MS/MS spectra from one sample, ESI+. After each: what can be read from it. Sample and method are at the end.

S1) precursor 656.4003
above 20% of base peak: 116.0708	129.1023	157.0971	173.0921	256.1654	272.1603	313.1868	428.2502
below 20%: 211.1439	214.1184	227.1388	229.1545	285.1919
Small ions: 173.0921 C7H13N2O3+, 116.0708 C5H10NO2+. RT 151 s.

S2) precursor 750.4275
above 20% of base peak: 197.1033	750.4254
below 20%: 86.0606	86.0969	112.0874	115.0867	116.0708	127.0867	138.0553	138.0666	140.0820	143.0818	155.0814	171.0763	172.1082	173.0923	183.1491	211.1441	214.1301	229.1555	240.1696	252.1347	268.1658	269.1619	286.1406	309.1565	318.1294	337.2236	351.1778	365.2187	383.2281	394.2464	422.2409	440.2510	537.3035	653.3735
Ion C33H56N11O9+, likely [M+H]+ of C33H55N11O9; structure open. Likely class: Polypeptides. RT 151 s.
Fragment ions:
m/z 86.0606 C4H8NO+
m/z 86.0969 C5H12N+
m/z 112.0874 C5H10N3+
m/z 115.0867 C5H11N2O+
m/z 116.0708 C5H10NO2+
m/z 127.0867 C6H11N2O+
m/z 138.0553 C7H8NO2+
m/z 138.0666 C6H8N3O+
m/z 140.0820 C6H10N3O+
m/z 143.0818 C6H11N2O2+
m/z 155.0814 C7H11N2O2+
m/z 171.0763 C7H11N2O3+
m/z 172.1082 C7H14N3O2+
m/z 173.0923 C7H13N2O3+
m/z 183.1491 C10H19N2O+
m/z 197.1033 C8H13N4O2+
m/z 211.1441 C11H19N2O2+
m/z 214.1301 C8H16N5O2+
m/z 229.1555 C11H21N2O3+
m/z 252.1347 C12H18N3O3+
m/z 268.1658 C13H22N3O3+
m/z 269.1619 C12H21N4O3+
m/z 537.3035 C25H41N6O7+
m/z 653.3735 C28H49N10O8+
m/z 750.4254 precursor

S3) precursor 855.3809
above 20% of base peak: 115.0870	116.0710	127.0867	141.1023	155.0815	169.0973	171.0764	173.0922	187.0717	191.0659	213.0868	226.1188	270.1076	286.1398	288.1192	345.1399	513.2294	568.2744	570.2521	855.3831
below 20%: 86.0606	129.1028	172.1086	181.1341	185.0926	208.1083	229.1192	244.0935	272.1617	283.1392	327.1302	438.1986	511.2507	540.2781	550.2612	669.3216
Small ions: 171.0764 C7H11N2O3+, 129.1028 C6H13N2O+, 127.0867 C6H11N2O+, 116.0710 C5H10NO2+, 115.0870 C5H11N2O+, 86.0606 C4H8NO+. RT 153 s.

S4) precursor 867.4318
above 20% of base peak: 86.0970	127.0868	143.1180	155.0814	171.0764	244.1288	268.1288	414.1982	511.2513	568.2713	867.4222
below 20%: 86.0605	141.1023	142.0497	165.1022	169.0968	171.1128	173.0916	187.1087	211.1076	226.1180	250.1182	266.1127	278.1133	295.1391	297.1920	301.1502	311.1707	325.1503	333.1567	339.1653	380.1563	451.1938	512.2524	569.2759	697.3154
Small ions: 173.0916 C7H13N2O3+, 171.0764 C7H11N2O3+, 142.0497 C6H8NO3+, 127.0868 C6H11N2O+, 86.0970 C5H12N+, 86.0605 C4H8NO+. Often a marker: 86.0970 (leucine or isoleucine immonium); isomers are possible. RT 160 s.

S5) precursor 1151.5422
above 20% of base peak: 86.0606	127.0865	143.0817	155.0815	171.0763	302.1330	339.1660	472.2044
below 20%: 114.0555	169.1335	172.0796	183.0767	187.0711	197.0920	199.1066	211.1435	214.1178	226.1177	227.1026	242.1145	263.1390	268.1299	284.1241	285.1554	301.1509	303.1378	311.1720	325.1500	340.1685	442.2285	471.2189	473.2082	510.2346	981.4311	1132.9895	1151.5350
Small ions: 171.0763 C7H11N2O3+, 143.0817 C6H11N2O2+, 114.0555 C5H8NO2+, 86.0606 C4H8NO+. RT 167 s.

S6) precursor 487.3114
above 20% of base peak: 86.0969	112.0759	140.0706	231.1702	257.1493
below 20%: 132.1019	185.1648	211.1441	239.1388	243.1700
Small ions: 112.0759 C6H10NO+, 86.0969 C5H12N+. Often a marker: 86.0969 (leucine or isoleucine immonium); isomers are possible. RT 181 s.

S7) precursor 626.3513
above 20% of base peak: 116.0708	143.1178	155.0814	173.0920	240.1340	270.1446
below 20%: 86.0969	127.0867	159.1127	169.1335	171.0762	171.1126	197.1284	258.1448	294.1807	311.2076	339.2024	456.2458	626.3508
Ion C28H48N7O9+, likely [M+H]+ of C28H47N7O9; structure open. Likely class: Polypeptides. RT 181 s.
Fragment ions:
m/z 86.0969 C5H12N+
m/z 116.0708 C5H10NO2+
m/z 127.0867 C6H11N2O+
m/z 143.1178 C7H15N2O+
m/z 155.0814 C7H11N2O2+
m/z 159.1127 C7H15N2O2+
m/z 169.1335 C9H17N2O+
m/z 171.0762 C7H11N2O3+
m/z 171.1126 C8H15N2O2+
m/z 173.0920 C7H13N2O3+
m/z 197.1284 C10H17N2O2+
m/z 240.1340 C11H18N3O3+
m/z 270.1446 C12H20N3O4+
m/z 294.1807 C15H24N3O3+
m/z 456.2458 C20H34N5O7+
m/z 626.3508 precursor

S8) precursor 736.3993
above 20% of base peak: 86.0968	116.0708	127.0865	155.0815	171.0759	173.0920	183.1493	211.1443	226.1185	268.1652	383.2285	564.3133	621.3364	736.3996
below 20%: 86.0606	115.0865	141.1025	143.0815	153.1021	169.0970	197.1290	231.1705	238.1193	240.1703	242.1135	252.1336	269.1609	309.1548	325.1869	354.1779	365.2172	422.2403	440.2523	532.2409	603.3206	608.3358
Ion C33H54N9O10+, likely [M+H]+ of C33H53N9O10; structure open. RT 183 s.
Fragment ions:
m/z 86.0606 C4H8NO+
m/z 86.0968 C5H12N+
m/z 115.0865 C5H11N2O+
m/z 116.0708 C5H10NO2+
m/z 127.0865 C6H11N2O+
m/z 141.1025 C7H13N2O+
m/z 143.0815 C6H11N2O2+
m/z 153.1021 C8H13N2O+
m/z 155.0815 C7H11N2O2+
m/z 169.0970 C8H13N2O2+
m/z 171.0759 C7H11N2O3+
m/z 173.0920 C7H13N2O3+
m/z 183.1493 C10H19N2O+
m/z 197.1290 C10H17N2O2+
m/z 211.1443 C11H19N2O2+
m/z 226.1185 C10H16N3O3+
m/z 231.1705 C11H23N2O3+
m/z 238.1193 C11H16N3O3+
m/z 240.1703 C12H22N3O2+
m/z 242.1135 C10H16N3O4+
m/z 252.1336 C12H18N3O3+
m/z 268.1652 C13H22N3O3+
m/z 532.2409 C25H34N5O8+
m/z 603.3206 C25H45N7O10+•
m/z 608.3358 C23H46N9O10+
m/z 736.3996 precursor

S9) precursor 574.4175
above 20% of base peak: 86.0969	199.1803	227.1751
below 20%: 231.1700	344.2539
Small ions: 86.0969 C5H12N+. Often a marker: 86.0969 (leucine or isoleucine immonium); isomers are possible. RT 184 s.

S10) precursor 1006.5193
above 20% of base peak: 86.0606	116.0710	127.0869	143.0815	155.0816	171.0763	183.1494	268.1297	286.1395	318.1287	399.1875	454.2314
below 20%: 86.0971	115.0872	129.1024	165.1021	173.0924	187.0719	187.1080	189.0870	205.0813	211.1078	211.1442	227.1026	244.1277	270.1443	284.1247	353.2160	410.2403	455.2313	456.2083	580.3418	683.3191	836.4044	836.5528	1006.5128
Small ions: 171.0763 C7H11N2O3+, 155.0816 C7H11N2O2+, 143.0815 C6H11N2O2+, 129.1024 C6H13N2O+, 127.0869 C6H11N2O+, 116.0710 C5H10NO2+, 86.0971 C5H12N+, 86.0606 C4H8NO+. RT 189 s.

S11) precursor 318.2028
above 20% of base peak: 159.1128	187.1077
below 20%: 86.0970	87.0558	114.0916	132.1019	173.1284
Ion C14H28N3O5+, likely [M+H]+ of C14H27N3O5; structure open. Likely class: Carboxylic acids and derivatives. RT 192 s.
Fragment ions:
m/z 86.0970 C5H12N+
m/z 87.0558 C3H7N2O+
m/z 114.0916 C6H12NO+
m/z 132.1019 C6H14NO2+
m/z 159.1128 C7H15N2O2+
m/z 173.1284 C8H17N2O2+
m/z 187.1077 C8H15N2O3+
Structure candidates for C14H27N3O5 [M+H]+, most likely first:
Ser-Val-Leu, CC(C)CC(NC(=O)C(NC(=O)C(N)CO)C(C)C)C(=O)O, p=25%
Ser-Val-Ile, CCC(C)C(NC(=O)C(NC(=O)C(N)CO)C(C)C)C(=O)O, p=12%
something else, p=63%

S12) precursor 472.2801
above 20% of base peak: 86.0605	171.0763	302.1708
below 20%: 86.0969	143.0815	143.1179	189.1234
Small ions: 171.0763 C7H11N2O3+, 143.0815 C6H11N2O2+, 86.0969 C5H12N+, 86.0605 C4H8NO+. Tentative formulas, best first: C26H38N3O5+, score 0.22. RT 194 s.

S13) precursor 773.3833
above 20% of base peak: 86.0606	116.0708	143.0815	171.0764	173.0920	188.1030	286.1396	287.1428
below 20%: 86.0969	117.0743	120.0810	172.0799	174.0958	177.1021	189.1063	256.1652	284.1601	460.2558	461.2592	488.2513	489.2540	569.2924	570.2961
Ion C36H53N8O11+, likely [M+H]+ of C36H52N8O11; structure open. RT 215 s.
Fragment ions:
m/z 86.0606 C4H8NO+
m/z 86.0969 C5H12N+
m/z 116.0708 C5H10NO2+
m/z 120.0810 C8H10N+
m/z 143.0815 C6H11N2O2+
m/z 171.0764 C7H11N2O3+
m/z 173.0920 C7H13N2O3+
m/z 177.1021 C10H13N2O+
m/z 188.1030 C7H14N3O3+
m/z 256.1652 C12H22N3O3+
m/z 284.1601 C13H22N3O4+

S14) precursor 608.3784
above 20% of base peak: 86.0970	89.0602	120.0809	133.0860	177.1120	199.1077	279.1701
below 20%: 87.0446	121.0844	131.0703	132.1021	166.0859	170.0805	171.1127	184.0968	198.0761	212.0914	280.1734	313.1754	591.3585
Small ions: 120.0809 C8H10N+, 89.0602 C4H9O2+, 87.0446 C4H7O2+, 86.0970 C5H12N+. Often a marker: 120.0809 (phenylalanine immonium), 89.0602 (polyethylene glycol unit), 86.0970 (leucine or isoleucine immonium); isomers are possible. RT 222 s.

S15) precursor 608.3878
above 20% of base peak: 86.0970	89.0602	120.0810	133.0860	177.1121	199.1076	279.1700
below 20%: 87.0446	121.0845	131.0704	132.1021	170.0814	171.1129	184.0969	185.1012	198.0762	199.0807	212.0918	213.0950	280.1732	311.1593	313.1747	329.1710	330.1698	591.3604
Best ion formula, uncertain: C26H58NO14+. RT 223 s.
Fragment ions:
m/z 87.0446 C4H7O2+
m/z 89.0602 C4H9O2+
m/z 131.0704 C6H11O3+
m/z 133.0860 C6H13O3+
m/z 170.0814 C8H12NO3+
m/z 177.1121 C8H17O4+
m/z 184.0969 C9H14NO3+
m/z 198.0762 C9H12NO4+
m/z 212.0918 C10H14NO4+
m/z 330.1698 C19H24NO4+
m/z 591.3604 C26H55O14+

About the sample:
Species: Alteromonas
MS platform: Q Exactive
Medium: iron-free medium
Genotype: wild type
Extract: PPL SPE, acidified to pH 2
Method: native ESI with post-column iron addition
Title: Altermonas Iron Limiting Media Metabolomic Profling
